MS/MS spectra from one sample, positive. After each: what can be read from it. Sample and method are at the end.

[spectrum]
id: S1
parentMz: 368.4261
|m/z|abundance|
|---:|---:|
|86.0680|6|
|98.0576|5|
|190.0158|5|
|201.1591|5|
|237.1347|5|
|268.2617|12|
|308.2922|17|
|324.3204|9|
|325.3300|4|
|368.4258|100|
Composition C25H54N+; not identified further. This scan alone may not settle the call. Elutes at 7.4 min.

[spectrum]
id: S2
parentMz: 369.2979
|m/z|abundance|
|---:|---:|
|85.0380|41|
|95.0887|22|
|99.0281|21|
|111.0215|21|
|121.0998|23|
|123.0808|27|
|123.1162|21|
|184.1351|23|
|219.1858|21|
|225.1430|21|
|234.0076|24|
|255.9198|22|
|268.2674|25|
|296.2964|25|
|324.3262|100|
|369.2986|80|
Low-mass fragments fit 123.1162 C9H15+, 123.0808 C8H11O+. No formula scored well. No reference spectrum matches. Elutes at 7.3 min.

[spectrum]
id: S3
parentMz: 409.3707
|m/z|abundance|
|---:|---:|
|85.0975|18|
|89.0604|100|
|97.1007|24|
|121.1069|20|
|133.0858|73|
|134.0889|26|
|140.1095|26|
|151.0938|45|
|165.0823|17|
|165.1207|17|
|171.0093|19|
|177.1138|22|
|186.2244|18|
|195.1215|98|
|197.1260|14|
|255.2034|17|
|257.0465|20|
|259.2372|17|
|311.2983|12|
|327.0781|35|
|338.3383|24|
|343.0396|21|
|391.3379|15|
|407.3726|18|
Low-mass fragments fit 97.1007 C7H13+, 89.0604 C4H9O2+. Commonly read as 89.0604 (polyethylene glycol unit), though other structures fit. No formula scored well. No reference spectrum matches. Elutes at 7.3 min.

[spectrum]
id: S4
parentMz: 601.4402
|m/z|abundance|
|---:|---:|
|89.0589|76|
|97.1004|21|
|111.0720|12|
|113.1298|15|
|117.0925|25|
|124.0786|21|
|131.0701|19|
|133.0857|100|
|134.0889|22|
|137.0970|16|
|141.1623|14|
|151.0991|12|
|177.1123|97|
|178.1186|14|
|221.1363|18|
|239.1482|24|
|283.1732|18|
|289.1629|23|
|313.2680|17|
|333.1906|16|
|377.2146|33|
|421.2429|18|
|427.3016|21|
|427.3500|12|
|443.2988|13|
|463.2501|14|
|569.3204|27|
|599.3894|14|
Low-mass fragments fit 137.0970 C9H13O+, 97.1004 C7H13+, 89.0589 C4H9O2+. Commonly read as 89.0589 (polyethylene glycol unit), though other structures fit. No formula scored well. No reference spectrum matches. Elutes at 7.5 min.

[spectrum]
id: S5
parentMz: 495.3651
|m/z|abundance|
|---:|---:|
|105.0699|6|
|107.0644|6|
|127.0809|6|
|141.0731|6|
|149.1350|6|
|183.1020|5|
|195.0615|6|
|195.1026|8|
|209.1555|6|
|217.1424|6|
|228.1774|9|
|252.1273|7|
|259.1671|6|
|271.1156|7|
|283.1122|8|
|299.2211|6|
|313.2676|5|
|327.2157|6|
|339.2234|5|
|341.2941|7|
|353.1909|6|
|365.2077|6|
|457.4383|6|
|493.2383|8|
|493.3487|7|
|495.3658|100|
Ion formula probably C27H52NaO6+. Another ion of the same compound would help confirm this. Elutes at 7.8 min.

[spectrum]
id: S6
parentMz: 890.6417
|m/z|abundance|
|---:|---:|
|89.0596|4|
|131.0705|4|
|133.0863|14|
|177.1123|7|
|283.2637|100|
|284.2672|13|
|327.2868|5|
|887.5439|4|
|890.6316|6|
Tentatively CCCCCCCCCCCCCCCC(=O)OCCOCCOCCOCCOCCOCCOCCOCCOCCOCCOCCOCCOCCOCCO or a related isomer (C44H88O16, [M+NH4]+). Elutes at 7.4 min.
Structure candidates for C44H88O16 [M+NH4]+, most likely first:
  CCCCCCCCCCCCCCCC(=O)OCCOCCOCCOCCOCCOCCOCCOCCOCCOCCOCCOCCOCCOCCO 70%
  something else 30%

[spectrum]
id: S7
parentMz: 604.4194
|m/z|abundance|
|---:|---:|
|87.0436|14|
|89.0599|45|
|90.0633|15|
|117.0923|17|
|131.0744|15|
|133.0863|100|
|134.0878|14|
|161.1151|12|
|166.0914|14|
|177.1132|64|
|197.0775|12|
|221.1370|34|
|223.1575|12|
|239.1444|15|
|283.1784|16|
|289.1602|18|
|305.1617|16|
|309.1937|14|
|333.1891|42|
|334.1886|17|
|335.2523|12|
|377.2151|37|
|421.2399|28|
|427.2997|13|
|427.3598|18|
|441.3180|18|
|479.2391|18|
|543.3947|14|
Low-mass fragments fit 133.0863 C6H13O3+, 89.0599 C4H9O2+, 87.0436 C4H7O2+. Commonly read as 133.0863 (polyethylene glycol unit), 89.0599 (polyethylene glycol unit), though other structures fit. No formula scored well. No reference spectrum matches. Elutes at 7.6 min.

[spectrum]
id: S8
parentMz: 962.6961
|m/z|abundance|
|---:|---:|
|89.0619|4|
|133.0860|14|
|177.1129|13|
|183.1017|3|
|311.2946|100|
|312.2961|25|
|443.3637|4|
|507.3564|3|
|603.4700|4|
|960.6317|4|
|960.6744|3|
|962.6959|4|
Main product ions: 311.2946 C20H39O2+, 177.1129 C8H17O4+, 133.0860 C6H13O3+. Ion C48H100NO17+, likely [M+NH4]+ of C48H96O17; structure open. Elutes at 7.9 min.
Structure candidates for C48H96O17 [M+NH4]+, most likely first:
  CCCCCCCCCCCCCCCCCC(=O)OCCOCCOCCOCCOCCOCCOCCOCCOCCOCCOCCOCCOCCOCCOCCO (in silico) 16%
  something else 84%

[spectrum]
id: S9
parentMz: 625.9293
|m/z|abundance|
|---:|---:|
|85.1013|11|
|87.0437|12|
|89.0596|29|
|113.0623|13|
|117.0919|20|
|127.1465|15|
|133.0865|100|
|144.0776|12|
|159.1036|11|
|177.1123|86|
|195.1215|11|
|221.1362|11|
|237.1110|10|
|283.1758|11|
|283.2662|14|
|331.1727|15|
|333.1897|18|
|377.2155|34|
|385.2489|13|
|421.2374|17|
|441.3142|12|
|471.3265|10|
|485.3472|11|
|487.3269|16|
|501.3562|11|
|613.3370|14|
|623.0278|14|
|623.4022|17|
Low-mass fragments fit 133.0865 C6H13O3+, 117.0919 C6H13O2+, 89.0596 C4H9O2+, 87.0437 C4H7O2+, 85.1013 C6H13+. Commonly read as 133.0865 (polyethylene glycol unit), 89.0596 (polyethylene glycol unit), though other structures fit. No formula scored well. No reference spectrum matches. Elutes at 7.5 min.

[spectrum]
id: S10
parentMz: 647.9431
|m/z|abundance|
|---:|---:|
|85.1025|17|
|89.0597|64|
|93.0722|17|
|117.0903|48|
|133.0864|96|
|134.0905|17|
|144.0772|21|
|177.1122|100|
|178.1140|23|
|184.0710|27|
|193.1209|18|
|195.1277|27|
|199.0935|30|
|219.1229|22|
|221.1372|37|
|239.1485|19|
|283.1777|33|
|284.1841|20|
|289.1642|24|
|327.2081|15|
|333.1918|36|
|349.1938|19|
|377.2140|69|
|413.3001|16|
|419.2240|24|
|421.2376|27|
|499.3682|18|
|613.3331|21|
Low-mass fragments fit 133.0864 C6H13O3+, 89.0597 C4H9O2+. Commonly read as 133.0864 (polyethylene glycol unit), 89.0597 (polyethylene glycol unit), though other structures fit. No formula scored well. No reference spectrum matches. Elutes at 7.5 min.

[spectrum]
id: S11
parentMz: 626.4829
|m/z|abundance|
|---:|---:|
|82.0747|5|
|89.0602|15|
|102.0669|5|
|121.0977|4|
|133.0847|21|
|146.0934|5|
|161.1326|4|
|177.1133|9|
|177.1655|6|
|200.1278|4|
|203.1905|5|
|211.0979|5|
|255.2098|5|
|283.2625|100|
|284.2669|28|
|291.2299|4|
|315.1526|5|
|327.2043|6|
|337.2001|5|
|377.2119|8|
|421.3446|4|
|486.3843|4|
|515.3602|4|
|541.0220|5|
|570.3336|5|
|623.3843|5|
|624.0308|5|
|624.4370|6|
Tentatively CCCCCCCCCCCCCCCC(=O)OCCOCCOCCOCCOCCOCCOCCOCCO or a related isomer (C32H64O10, [M+NH4]+). This scan alone may not settle the call. Elutes at 7.5 min.
Structure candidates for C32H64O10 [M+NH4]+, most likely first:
  CCCCCCCCCCCCCCCC(=O)OCCOCCOCCOCCOCCOCCOCCOCCO 64%
  something else 36%

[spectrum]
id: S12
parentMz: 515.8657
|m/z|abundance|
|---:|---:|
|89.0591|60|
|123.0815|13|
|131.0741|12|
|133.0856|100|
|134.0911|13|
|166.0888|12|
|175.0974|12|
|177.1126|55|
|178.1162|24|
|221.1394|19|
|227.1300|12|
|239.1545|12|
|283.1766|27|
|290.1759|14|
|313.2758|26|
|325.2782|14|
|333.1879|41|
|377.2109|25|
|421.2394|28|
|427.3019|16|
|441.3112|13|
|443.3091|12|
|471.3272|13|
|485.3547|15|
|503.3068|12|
Low-mass fragments fit 123.0815 C8H11O+, 89.0591 C4H9O2+. Commonly read as 89.0591 (polyethylene glycol unit), though other structures fit. No formula scored well. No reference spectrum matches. Elutes at 7.6 min.

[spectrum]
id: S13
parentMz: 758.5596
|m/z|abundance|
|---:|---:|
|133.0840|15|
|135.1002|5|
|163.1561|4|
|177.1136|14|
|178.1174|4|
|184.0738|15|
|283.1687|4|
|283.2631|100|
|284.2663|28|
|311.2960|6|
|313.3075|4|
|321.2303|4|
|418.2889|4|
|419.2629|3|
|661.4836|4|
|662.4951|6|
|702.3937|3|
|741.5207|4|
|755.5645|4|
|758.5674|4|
Tentatively CCCCCCCCCCCCCCCC(=O)OCCOCCOCCOCCOCCOCCOCCOCCOCCOCCOCCO or a related isomer (C38H76O13, [M+NH4]+). This scan alone may not settle the call. Elutes at 7.4 min.
Structure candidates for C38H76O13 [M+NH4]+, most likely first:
  CCCCCCCCCCCCCCCC(=O)OCCOCCOCCOCCOCCOCCOCCOCCOCCOCCOCCO 59%
  something else 41%

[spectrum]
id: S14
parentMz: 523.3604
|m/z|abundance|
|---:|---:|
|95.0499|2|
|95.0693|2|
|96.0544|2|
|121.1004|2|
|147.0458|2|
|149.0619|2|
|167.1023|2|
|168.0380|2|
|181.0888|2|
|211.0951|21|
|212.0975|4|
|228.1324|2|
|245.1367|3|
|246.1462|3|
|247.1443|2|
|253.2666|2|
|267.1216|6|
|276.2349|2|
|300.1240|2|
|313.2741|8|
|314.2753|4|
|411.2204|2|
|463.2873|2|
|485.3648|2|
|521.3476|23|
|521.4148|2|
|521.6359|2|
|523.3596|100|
Peaks explained: 313.2741 C19H37O3+, 245.1367 C10H22NaO5+, 211.0951 C9H16NaO4+, 95.0499 C6H7O+. Ion formula probably C28H52NaO7+. Elutes at 7.7 min.

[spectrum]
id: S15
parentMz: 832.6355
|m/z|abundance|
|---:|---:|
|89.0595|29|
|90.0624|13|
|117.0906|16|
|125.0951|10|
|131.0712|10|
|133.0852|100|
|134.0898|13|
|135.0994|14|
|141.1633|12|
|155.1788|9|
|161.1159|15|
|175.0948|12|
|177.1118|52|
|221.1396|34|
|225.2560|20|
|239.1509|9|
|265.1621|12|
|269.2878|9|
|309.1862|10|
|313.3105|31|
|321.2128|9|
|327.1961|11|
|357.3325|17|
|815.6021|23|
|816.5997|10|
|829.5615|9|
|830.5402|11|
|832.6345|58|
Fragments: 177.1118 C8H17O4+, 133.0852 C6H13O3+. Ion C42H90NO14+, likely [M+NH4]+ of C42H86O14; structure open. Elutes at 7.7 min.
Structure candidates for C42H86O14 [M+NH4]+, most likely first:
  CCCCCCCCCCCCCCCCOCCOCCOCCOCCOCCOCCOCCOCCOCCOCCOCCOCCOCCO 26%
  something else 74%

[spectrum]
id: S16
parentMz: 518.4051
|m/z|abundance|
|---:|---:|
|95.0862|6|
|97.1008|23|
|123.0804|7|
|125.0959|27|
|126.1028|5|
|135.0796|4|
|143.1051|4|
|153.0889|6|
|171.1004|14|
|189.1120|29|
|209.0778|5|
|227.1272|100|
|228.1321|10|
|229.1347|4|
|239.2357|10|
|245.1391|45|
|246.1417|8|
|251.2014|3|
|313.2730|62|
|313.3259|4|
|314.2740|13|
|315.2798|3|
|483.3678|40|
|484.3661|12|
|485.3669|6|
Mass differences fit H2O + NH3 to 483.3678. Fragment formulas: 483.3678 C28H51O6+, 313.2730 C19H37O3+, 245.1391 C12H21O5+, 227.1272 C12H19O4+. Ion formula probably C28H56NO7+. Elutes at 7.7 min.

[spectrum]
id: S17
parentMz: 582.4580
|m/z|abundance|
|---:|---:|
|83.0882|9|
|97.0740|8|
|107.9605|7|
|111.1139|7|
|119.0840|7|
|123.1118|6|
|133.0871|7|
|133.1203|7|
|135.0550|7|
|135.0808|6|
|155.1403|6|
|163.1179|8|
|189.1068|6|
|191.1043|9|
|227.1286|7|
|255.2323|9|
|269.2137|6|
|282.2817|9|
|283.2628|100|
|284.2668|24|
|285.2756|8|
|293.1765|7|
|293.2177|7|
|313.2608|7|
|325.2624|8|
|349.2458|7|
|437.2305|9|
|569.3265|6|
Ion formula probably C30H64NO9+. This spectrum alone may not be enough to confirm it. Elutes at 7.5 min.
Structure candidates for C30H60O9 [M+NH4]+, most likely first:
  CCCCCCCCCCCCCCCC(=O)OCCOCCOCCOCCOCCOCCOCCO 39%
  something else 61%

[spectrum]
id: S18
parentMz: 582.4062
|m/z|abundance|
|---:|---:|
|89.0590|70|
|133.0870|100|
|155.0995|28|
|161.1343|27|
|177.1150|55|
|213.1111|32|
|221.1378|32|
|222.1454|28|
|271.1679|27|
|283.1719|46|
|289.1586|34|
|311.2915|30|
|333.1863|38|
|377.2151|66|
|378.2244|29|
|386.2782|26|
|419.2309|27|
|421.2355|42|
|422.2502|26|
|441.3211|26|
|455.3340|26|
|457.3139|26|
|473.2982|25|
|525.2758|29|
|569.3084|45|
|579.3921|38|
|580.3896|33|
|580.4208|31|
Low-mass fragments fit 133.0870 C6H13O3+, 89.0590 C4H9O2+. Commonly read as 133.0870 (polyethylene glycol unit), 89.0590 (polyethylene glycol unit), though other structures fit. No formula scored well. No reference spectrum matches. Elutes at 7.6 min.

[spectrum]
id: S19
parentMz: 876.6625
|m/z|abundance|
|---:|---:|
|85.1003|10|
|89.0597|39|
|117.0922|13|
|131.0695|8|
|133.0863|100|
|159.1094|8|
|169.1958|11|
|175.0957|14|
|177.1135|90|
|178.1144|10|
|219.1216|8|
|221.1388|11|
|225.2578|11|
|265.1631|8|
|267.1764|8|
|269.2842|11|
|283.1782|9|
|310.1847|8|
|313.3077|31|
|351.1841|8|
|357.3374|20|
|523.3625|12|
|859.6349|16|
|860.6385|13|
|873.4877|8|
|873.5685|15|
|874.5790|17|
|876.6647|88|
Mass differences fit NH3 to 859.6349. Main product ions: 859.6349 C44H91O15+, 357.3374 C22H45O3+, 133.0863 C6H13O3+, 89.0597 C4H9O2+. Tentatively CCCCCCCCCCCCCCCCOCCOCCOCCOCCOCCOCCOCCOCCOCCOCCOCCOCCOCCOCCO or a related isomer (C44H90O15, [M+NH4]+). Elutes at 7.7 min.
Structure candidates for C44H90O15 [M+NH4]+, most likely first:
  CCCCCCCCCCCCCCCCOCCOCCOCCOCCOCCOCCOCCOCCOCCOCCOCCOCCOCCOCCO 33%
  something else 67%

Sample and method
Organism: Homo sapiens
Mass spectrometer: maXis
Preparation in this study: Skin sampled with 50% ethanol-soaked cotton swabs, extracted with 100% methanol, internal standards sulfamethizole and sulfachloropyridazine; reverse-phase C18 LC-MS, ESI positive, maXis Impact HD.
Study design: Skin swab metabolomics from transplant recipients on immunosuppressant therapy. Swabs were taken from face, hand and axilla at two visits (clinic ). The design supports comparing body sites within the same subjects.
Extract: methanol 100%
Material: hand skin swab
Method: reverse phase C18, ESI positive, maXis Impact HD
Clinical group: transplant recipients, chronic illness
Treatment: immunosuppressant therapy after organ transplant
Time: clinic visit
Side: Right
Data set: ImmunosuppressantStudy Skin mzXML PUBLIC
